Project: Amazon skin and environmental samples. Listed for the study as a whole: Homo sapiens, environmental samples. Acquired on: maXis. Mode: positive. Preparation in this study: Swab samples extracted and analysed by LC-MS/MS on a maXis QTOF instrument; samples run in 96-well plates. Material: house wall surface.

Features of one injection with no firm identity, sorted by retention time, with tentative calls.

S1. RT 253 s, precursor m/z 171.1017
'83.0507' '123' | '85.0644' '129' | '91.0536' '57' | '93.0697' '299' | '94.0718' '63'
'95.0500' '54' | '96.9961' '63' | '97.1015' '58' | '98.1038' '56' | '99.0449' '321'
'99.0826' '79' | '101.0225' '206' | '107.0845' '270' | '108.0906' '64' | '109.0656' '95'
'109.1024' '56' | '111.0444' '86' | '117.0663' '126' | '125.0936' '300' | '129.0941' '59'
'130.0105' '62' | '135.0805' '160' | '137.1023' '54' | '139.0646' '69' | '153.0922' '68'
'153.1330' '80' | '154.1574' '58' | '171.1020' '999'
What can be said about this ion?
Ion C9H15O3+, likely [M+H]+ of C9H14O3; structure open.

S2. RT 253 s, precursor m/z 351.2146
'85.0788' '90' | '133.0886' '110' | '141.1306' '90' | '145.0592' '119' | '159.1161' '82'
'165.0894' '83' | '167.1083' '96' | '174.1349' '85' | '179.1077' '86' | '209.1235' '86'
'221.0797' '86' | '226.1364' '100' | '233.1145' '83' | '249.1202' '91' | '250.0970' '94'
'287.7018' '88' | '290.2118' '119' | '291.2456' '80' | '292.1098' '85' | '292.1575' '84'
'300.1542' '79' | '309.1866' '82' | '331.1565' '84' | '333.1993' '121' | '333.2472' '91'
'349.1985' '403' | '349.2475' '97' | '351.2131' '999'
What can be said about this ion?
Low-mass fragments fit 159.1161 C12H15+.

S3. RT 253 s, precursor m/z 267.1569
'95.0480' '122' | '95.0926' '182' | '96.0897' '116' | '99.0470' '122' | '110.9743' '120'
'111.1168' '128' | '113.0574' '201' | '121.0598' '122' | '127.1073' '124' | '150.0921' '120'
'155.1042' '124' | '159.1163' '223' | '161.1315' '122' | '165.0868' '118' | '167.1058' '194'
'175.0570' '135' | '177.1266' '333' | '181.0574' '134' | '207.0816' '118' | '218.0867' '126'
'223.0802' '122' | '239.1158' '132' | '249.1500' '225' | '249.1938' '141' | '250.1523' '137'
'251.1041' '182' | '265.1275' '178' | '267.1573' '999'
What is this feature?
Ion formula probably C13H24NaO4+.

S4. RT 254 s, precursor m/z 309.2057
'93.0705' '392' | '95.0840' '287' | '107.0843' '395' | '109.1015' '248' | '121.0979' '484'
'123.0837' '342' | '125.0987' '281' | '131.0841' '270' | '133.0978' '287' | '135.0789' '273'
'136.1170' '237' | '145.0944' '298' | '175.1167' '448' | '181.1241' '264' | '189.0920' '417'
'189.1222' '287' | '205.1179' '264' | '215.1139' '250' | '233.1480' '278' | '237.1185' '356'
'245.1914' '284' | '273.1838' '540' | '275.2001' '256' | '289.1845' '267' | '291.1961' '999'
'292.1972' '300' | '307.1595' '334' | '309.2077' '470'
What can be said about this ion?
Ion formula C18H29O4+; adduct and structure open. Much of the strong signal is not assigned to this ion.

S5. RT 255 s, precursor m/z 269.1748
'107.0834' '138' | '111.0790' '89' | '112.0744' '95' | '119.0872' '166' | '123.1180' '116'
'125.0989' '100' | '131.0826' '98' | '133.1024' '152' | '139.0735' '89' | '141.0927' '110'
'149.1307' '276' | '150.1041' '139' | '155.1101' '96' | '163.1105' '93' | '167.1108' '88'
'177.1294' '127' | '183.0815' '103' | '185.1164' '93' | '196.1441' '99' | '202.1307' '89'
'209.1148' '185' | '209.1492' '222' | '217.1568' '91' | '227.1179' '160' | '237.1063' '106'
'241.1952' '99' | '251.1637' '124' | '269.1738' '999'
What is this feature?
Ion formula probably C15H25O4+.

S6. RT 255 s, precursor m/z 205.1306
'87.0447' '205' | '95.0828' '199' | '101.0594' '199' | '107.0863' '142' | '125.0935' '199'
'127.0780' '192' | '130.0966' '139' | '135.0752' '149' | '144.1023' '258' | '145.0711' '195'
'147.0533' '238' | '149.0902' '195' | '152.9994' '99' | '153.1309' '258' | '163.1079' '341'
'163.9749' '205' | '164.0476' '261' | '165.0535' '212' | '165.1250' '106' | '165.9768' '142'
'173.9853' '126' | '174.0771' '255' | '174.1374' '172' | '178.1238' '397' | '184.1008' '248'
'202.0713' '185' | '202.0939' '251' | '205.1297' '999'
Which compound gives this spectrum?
Ion formula probably C10H18N2NaO+. This ion alone may not settle the call. Much of the strong signal is not assigned to this ion.

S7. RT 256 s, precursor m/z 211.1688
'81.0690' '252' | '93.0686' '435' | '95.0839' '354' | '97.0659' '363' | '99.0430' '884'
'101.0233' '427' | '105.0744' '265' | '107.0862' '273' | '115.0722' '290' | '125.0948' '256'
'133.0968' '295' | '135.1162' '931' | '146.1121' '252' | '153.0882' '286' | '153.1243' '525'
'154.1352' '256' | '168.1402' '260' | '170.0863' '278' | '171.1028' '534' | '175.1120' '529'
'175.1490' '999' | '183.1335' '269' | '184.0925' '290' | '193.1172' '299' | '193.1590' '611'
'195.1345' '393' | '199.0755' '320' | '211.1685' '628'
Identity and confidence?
Ion formula probably C13H23O2+. Much of the strong signal is not assigned to this ion.

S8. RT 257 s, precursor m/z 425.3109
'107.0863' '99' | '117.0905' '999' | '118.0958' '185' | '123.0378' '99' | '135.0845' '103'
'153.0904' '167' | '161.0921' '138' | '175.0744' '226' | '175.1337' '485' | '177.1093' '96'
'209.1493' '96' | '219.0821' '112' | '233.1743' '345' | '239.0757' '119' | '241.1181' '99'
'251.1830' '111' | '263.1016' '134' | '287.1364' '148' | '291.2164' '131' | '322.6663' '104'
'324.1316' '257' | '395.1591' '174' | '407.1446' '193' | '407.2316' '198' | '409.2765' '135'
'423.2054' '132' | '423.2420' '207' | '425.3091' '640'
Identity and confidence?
Tentatively PPG (7), CC(O)COC(C)COC(C)COC(C)COC(C)COC(C)COC(C)CO (C21H44O8, [M+H]+).

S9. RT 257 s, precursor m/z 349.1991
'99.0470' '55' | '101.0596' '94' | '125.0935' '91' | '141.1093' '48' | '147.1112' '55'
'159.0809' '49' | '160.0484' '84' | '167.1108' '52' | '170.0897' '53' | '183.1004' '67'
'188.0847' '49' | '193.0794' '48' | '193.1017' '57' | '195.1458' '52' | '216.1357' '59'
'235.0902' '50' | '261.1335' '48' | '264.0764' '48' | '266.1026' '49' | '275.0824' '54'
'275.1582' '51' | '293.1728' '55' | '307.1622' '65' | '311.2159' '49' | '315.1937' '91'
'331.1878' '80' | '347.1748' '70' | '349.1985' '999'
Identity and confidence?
Ion formula probably C18H30NaO5+. This scan alone may not settle the call.

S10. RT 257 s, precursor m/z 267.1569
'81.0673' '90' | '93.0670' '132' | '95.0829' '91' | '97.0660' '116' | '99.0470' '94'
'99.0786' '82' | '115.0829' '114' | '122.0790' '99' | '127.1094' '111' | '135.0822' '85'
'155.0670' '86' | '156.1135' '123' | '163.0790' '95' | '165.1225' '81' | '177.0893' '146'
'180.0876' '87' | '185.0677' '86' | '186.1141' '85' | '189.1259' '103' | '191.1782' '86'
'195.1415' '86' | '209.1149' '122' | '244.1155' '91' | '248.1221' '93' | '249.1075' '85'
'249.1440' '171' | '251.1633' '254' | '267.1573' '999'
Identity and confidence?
Ion formula probably C13H24NaO4+. This scan alone may not settle the call.

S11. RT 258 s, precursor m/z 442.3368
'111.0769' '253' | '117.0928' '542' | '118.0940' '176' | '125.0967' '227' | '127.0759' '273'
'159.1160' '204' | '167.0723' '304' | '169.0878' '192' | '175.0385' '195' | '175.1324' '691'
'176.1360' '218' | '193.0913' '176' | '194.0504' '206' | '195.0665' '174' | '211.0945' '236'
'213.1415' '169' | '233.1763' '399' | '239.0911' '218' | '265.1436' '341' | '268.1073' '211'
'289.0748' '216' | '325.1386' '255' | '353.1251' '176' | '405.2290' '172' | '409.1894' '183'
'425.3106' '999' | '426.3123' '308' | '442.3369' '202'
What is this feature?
Tentatively PPG (7), CC(O)COC(C)COC(C)COC(C)COC(C)COC(C)COC(C)CO (C21H44O8, [M+NH4]+).

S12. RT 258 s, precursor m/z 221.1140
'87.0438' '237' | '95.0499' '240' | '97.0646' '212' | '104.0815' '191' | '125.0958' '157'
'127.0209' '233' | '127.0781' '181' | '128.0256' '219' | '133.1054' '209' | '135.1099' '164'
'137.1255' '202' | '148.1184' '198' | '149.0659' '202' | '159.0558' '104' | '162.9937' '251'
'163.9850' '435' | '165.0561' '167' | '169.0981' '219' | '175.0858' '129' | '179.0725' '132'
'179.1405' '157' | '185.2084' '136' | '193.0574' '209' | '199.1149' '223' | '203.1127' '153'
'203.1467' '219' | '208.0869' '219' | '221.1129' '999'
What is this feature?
Low-mass fragments fit 104.0815 C3H10N3O+, 95.0499 C6H7O+, 87.0438 C4H7O2+.

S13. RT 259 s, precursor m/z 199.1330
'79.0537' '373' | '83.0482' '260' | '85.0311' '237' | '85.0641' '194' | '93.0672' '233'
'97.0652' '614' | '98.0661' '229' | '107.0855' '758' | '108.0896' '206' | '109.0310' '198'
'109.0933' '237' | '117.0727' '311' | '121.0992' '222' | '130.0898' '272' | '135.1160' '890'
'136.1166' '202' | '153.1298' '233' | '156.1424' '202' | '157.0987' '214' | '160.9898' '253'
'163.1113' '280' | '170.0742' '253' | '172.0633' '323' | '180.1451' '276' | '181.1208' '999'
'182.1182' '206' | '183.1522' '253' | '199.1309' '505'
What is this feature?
Losses from the precursor: 2 H2O to 163.1113, CH2O2 + H2O to 135.1160. Low-mass fragments fit 107.0855 C8H11+, 97.0652 C6H9O+, 79.0537 C6H7+.

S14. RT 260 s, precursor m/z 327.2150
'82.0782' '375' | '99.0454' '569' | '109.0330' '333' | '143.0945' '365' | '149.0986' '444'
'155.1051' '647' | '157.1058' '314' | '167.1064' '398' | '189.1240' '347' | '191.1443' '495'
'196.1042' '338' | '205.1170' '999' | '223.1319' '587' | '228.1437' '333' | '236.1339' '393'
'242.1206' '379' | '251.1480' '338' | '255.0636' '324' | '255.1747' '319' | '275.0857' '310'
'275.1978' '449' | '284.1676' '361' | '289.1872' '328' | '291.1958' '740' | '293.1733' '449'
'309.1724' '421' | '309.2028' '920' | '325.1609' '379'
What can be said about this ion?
Ion formula probably C18H31O5+. This scan alone may not settle the call. Much of the strong signal is not assigned to this ion.

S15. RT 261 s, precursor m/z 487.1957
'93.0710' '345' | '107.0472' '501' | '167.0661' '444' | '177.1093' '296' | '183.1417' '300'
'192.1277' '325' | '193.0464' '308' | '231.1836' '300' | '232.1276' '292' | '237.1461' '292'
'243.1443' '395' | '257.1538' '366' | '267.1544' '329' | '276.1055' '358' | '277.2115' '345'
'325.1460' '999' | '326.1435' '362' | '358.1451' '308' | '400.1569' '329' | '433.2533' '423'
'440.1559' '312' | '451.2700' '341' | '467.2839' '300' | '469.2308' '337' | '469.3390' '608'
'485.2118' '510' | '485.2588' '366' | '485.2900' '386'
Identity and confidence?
Ion formula probably C26H31O9+. This scan alone may not settle the call. Much of the strong signal is not assigned to this ion.

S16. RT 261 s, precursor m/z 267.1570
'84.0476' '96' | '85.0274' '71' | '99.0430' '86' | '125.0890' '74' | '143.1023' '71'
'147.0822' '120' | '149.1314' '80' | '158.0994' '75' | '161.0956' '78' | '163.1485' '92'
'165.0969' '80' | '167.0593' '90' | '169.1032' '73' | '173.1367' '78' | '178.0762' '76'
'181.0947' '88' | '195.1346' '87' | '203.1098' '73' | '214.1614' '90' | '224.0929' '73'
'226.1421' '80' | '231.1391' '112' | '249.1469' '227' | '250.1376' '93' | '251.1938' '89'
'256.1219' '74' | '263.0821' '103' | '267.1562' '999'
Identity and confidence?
Ion formula probably C13H24NaO4+. This scan alone may not settle the call.

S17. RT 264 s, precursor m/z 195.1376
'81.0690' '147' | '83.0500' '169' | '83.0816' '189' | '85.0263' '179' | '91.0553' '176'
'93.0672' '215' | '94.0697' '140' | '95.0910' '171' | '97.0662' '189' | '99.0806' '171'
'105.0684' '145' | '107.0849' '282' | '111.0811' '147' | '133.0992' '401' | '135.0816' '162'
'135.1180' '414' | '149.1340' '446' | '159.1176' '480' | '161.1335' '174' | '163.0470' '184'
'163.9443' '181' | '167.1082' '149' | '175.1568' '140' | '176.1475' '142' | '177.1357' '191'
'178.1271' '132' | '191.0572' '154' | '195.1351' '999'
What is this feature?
Low-mass fragments fit 161.1335 C12H17+, 111.0811 C7H11O+, 107.0849 C8H11+, 91.0553 C7H7+, 83.0500 C5H7O+. Commonly read as 91.0553 (benzyl or tropylium), though other structures fit.

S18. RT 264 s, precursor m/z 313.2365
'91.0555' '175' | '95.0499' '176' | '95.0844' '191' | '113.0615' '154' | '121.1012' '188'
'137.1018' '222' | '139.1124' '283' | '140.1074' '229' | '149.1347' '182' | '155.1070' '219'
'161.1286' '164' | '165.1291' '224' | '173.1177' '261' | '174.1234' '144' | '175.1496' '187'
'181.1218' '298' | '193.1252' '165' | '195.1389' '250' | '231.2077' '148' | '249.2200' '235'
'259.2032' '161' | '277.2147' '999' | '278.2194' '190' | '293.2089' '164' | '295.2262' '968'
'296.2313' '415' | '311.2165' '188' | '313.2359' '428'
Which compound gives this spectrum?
Ion formula probably C18H33O4+.

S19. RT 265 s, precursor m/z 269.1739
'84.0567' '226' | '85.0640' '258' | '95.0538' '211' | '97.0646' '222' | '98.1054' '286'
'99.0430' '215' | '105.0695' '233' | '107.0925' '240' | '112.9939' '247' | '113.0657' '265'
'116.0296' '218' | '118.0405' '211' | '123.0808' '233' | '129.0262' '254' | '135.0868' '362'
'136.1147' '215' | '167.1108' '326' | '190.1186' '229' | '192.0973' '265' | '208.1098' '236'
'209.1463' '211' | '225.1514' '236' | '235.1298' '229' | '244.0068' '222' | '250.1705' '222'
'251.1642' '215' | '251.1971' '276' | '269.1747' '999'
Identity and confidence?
Ion formula probably C15H25O4+. This scan alone may not settle the call. Much of the strong signal is not assigned to this ion.
